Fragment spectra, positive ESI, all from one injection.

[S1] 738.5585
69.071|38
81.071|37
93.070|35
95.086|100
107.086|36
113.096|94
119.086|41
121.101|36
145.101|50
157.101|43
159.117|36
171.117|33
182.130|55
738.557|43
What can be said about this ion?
Fragments with one fitting formula: 157.101 C12H13+, 121.101 C9H13+, 119.086 C9H11+, 113.096 C7H13O+, 107.086 C8H11+, 95.086 C7H11+, 93.070 C7H9+, 81.071 C6H9+, 69.071 C5H9+. No confident formula. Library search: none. Eluted at 13.3 min.

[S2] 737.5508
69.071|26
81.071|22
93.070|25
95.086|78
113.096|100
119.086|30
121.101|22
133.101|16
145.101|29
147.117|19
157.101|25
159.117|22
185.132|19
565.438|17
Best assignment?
Fragments with one fitting formula: 159.117 C12H15+, 157.101 C12H13+, 147.117 C11H15+, 145.101 C11H13+, 121.101 C9H13+, 119.086 C9H11+, 113.096 C7H13O+, 95.086 C7H11+, 93.070 C7H9+, 81.071 C6H9+, 69.071 C5H9+. No confident formula. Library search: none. Eluted at 13.3 min.

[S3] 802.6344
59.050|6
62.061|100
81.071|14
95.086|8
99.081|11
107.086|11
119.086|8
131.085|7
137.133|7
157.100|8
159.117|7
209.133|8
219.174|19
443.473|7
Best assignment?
Fragments with one fitting formula: 159.117 C12H15+, 137.133 C10H17+, 119.086 C9H11+, 107.086 C8H11+, 99.081 C6H11O+, 95.086 C7H11+, 81.071 C6H9+. No confident formula. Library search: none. Eluted at 13.3 min.

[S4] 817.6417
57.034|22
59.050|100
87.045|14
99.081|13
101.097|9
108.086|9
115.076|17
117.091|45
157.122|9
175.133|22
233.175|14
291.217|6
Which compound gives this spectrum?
Fragments with one fitting formula: 117.091 C6H13O2+, 115.076 C6H11O2+, 101.097 C6H13O+, 99.081 C6H11O+, 87.045 C4H7O2+. No confident formula. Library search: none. Eluted at 13.5 min.

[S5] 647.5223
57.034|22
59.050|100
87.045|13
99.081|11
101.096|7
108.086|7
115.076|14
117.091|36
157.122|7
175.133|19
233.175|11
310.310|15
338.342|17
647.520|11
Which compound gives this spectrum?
Fragments with one fitting formula: 117.091 C6H13O2+, 115.076 C6H11O2+, 101.096 C6H13O+, 99.081 C6H11O+, 87.045 C4H7O2+. No confident formula. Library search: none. Eluted at 13.6 min.

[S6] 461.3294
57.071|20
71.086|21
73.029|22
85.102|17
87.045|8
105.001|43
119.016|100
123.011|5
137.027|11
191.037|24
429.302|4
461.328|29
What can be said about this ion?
C25H49O5S+; most likely C25H48O5S as [M+H]+. No structure assigned. (p = 0.81). Eluted at 13.6 min.
Assigned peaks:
461.328 = C25H49O5S+ (precursor)
191.037 = C7H11O4S+
137.027 = C4H9O3S+
123.011 = C3H7O3S+
119.016 = C4H7O2S+
105.001 = C3H5O2S+
87.045 = C4H7O2+
85.102 = C6H13+
73.029 = C3H5O2+
71.086 = C5H11+
57.071 = C4H9+
Candidates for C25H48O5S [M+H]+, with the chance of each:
0.19 CCCCCCCCCCCCCCCCCCOC(=O)CCS(=O)CCC(=O)OC (in silico)
0.81 something else

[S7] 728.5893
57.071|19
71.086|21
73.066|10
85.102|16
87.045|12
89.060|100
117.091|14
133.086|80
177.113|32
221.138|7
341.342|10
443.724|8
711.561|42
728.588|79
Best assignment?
Tentatively CCCCCCCCCCCCCCCCCCOCCOCCOCCOCCOCCOCCOCCOCCOCCOCCO or a related isomer (C38H78O11, [M+NH4]+). Class: Organooxygen compounds. (p = 0.52). Eluted at 13.7 min.
Assigned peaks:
728.588 = C38H82NO11+ (precursor)
117.091 = C6H13O2+
87.045 = C4H7O2+
85.102 = C6H13+
73.066 = C4H9O+
71.086 = C5H11+
57.071 = C4H9+
Candidates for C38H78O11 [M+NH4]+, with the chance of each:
0.52 CCCCCCCCCCCCCCCCCCOCCOCCOCCOCCOCCOCCOCCOCCOCCOCCO
0.48 something else

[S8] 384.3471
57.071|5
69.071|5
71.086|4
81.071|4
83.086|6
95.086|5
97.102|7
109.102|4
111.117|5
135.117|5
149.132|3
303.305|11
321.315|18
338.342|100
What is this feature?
Ion formula C23H46NO3+; adduct and structure open. Eluted at 13.7 min.

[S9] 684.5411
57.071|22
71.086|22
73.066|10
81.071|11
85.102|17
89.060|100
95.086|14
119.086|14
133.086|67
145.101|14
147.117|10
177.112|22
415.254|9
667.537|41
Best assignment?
Tentative composition C39H74NO8+. (p = 0.79). Eluted at 13.7 min.
Assigned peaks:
147.117 = C11H15+
145.101 = C11H13+
119.086 = C9H11+
95.086 = C7H11+
85.102 = C6H13+
81.071 = C6H9+
73.066 = C4H9O+
71.086 = C5H11+
57.071 = C4H9+

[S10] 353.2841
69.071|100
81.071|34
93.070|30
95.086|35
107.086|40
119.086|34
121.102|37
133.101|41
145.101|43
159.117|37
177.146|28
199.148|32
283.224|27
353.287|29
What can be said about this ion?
Tentative composition C25H37O+. (p = 0.63). Eluted at 13.8 min.
Assigned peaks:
353.287 = C25H37O+ (precursor)
199.148 = C15H19+ (C10H18O lost)
159.117 = C12H15+ (C13H22O lost)
145.101 = C11H13+
133.101 = C10H13+
121.102 = C9H13+
119.086 = C9H11+
107.086 = C8H11+
95.086 = C7H11+
93.070 = C7H9+
81.071 = C6H9+
69.071 = C5H9+

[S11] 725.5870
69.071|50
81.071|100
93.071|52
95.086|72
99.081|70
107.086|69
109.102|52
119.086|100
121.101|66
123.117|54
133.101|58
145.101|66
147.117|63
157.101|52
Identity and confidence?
Candidate ion formulas, none certain: C50H77O3+ (score 0.82, explains 81%). Top candidate: [M+H]+ of C50H76O3. Under C50H77O3+: peaks explained: 157.101 C12H13+, 147.117 C11H15+, 145.101 C11H13+, 133.101 C10H13+, 123.117 C9H15+, 121.101 C9H13+, 119.086 C9H11+, 109.102 C8H13+, 107.086 C8H11+, 99.081 C6H11O+, 95.086 C7H11+, 93.071 C7H9+, 81.071 C6H9+, 69.071 C5H9+. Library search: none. Eluted at 13.8 min.

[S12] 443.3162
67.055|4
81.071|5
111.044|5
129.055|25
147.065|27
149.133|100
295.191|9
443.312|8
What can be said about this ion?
Tentative composition C28H43O4+. (p = 0.89). Eluted at 13.8 min.
Assigned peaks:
443.312 = C28H43O4+ (precursor)
295.191 = C17H27O4+ (C11H16 lost)
149.133 = C11H17+
147.065 = C6H11O4+
129.055 = C6H9O3+
111.044 = C6H7O2+
81.071 = C6H9+
67.055 = C5H7+
Candidates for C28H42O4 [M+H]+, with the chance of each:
0.34 bis(8-tricyclo[5.2.1.02,6]decanylmethyl) hexanedioate, O=C(CCCCC(=O)OCC1CC2CC1C1CCCC21)OCC1CC2CC1C1CCCC21
0.66 something else

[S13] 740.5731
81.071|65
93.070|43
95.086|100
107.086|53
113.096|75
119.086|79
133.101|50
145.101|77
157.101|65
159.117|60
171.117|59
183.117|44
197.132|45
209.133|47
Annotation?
Fragments with one fitting formula: 119.086 C9H11+, 113.096 C7H13O+, 107.086 C8H11+, 95.086 C7H11+, 93.070 C7H9+, 81.071 C6H9+. No confident formula. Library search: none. Eluted at 13.9 min.

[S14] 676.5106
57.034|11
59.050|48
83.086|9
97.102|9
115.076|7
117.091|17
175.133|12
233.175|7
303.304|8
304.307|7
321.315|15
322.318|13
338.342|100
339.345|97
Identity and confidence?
Fragments with one fitting formula: 117.091 C6H13O2+, 115.076 C6H11O2+, 97.102 C7H13+, 83.086 C6H11+. No confident formula. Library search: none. Eluted at 14.0 min.

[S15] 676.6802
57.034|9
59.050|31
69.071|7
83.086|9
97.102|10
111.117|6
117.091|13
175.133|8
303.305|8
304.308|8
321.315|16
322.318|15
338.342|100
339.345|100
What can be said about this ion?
Fragments with one fitting formula: 117.091 C6H13O2+, 111.117 C8H15+, 97.102 C7H13+, 83.086 C6H11+, 69.071 C5H9+. No confident formula. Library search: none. Eluted at 14.0 min.

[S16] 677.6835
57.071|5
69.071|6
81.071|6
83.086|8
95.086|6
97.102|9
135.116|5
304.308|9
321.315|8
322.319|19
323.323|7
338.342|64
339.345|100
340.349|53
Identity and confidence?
The ion at 339.345 would be the monomer if this is a proton-bound dimer. Fragments with one fitting formula: 97.102 C7H13+, 95.086 C7H11+, 83.086 C6H11+, 81.071 C6H9+. No confident formula. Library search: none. Eluted at 14.0 min.

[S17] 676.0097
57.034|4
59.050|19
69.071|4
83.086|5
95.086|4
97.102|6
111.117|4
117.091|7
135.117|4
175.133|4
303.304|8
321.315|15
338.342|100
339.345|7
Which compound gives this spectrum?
Fragments with one fitting formula: 117.091 C6H13O2+, 97.102 C7H13+, 83.086 C6H11+. No confident formula. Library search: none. Eluted at 14.0 min.

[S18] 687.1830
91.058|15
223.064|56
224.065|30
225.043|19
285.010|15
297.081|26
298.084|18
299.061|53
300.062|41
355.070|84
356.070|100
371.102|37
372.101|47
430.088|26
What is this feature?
Likely siloxane background ion. (p = 0.95). Eluted at 14.0 min.

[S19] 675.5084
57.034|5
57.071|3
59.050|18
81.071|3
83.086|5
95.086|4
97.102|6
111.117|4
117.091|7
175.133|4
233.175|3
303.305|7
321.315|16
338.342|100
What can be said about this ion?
Fragments with one fitting formula: 117.091 C6H13O2+, 97.102 C7H13+. No confident formula. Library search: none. Eluted at 14.0 min.

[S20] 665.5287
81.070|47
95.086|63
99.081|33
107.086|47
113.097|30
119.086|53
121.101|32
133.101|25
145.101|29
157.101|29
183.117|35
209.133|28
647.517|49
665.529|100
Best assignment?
Fragments with one fitting formula: 121.101 C9H13+, 119.086 C9H11+, 113.097 C7H13O+, 107.086 C8H11+, 99.081 C6H11O+, 95.086 C7H11+, 81.070 C6H9+. No confident formula. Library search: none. Eluted at 14.0 min.

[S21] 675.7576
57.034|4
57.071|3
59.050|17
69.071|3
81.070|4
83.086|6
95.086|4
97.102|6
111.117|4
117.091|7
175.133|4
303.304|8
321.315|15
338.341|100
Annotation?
Fragments with one fitting formula: 117.091 C6H13O2+, 97.102 C7H13+, 83.086 C6H11+. No confident formula. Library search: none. Eluted at 14.1 min.

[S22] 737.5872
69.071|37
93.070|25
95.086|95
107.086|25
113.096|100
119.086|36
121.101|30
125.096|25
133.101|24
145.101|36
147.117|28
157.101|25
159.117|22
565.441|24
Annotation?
Fragments with one fitting formula: 147.117 C11H15+, 133.101 C10H13+, 125.096 C8H13O+, 121.101 C9H13+, 119.086 C9H11+, 113.096 C7H13O+, 107.086 C8H11+, 95.086 C7H11+, 93.070 C7H9+, 69.071 C5H9+. No confident formula. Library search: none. Eluted at 14.1 min.

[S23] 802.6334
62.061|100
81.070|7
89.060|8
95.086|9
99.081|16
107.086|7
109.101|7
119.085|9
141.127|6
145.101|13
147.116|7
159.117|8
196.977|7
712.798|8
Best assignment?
Fragments with one fitting formula: 119.085 C9H11+, 107.086 C8H11+, 99.081 C6H11O+, 95.086 C7H11+, 89.060 C4H9O2+, 81.070 C6H9+. No confident formula. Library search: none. Eluted at 14.1 min.

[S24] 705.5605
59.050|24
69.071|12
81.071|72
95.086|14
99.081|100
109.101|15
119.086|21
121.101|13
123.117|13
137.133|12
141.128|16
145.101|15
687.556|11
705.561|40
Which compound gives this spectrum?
Fragments with one fitting formula: 141.128 C9H17O+, 137.133 C10H17+, 123.117 C9H15+, 121.101 C9H13+, 119.086 C9H11+, 109.101 C8H13+, 99.081 C6H11O+, 95.086 C7H11+, 81.071 C6H9+, 69.071 C5H9+. No confident formula. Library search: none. Eluted at 14.1 min.

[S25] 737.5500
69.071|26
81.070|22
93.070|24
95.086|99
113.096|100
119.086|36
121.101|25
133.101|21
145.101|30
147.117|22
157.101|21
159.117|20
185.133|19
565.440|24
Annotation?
Fragments with one fitting formula: 159.117 C12H15+, 145.101 C11H13+, 133.101 C10H13+, 121.101 C9H13+, 119.086 C9H11+, 113.096 C7H13O+, 95.086 C7H11+, 93.070 C7H9+, 81.070 C6H9+, 69.071 C5H9+. No confident formula. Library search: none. Eluted at 14.1 min.

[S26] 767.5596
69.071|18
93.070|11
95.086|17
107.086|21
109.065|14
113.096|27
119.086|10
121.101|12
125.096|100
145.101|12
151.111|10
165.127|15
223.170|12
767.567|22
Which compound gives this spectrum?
Fragments with one fitting formula: 145.101 C11H13+, 125.096 C8H13O+, 121.101 C9H13+, 119.086 C9H11+, 113.096 C7H13O+, 109.065 C7H9O+, 107.086 C8H11+, 95.086 C7H11+, 93.070 C7H9+, 69.071 C5H9+. No confident formula. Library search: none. Eluted at 14.1 min.

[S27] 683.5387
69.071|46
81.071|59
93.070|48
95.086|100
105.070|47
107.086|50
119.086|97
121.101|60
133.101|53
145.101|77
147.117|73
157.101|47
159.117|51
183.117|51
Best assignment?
Fragments with one fitting formula: 121.101 C9H13+, 119.086 C9H11+, 107.086 C8H11+, 105.070 C8H9+, 95.086 C7H11+, 93.070 C7H9+, 81.071 C6H9+, 69.071 C5H9+. No confident formula. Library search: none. Eluted at 14.1 min.

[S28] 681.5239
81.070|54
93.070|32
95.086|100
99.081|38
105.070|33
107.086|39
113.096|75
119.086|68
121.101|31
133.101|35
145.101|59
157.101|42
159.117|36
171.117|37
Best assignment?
Fragments with one fitting formula: 121.101 C9H13+, 119.086 C9H11+, 113.096 C7H13O+, 107.086 C8H11+, 105.070 C8H9+, 99.081 C6H11O+, 95.086 C7H11+, 93.070 C7H9+, 81.070 C6H9+. No confident formula. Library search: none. Eluted at 14.1 min.

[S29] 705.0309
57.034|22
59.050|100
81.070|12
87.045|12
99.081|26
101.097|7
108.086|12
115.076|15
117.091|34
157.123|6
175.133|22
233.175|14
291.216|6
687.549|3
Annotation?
Fragments with one fitting formula: 157.123 C9H17O2+, 117.091 C6H13O2+, 115.076 C6H11O2+, 101.097 C6H13O+, 99.081 C6H11O+, 87.045 C4H7O2+, 81.070 C6H9+. No confident formula. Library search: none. Eluted at 14.1 min.

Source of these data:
Species: Natronolimnobius baerhuensis
MS platform: Q Exactive
Material: archaeal cells, intact polar lipids
Strain: JCM 12253
Title: Lipidome of archaea From Hypersaline Lakes1
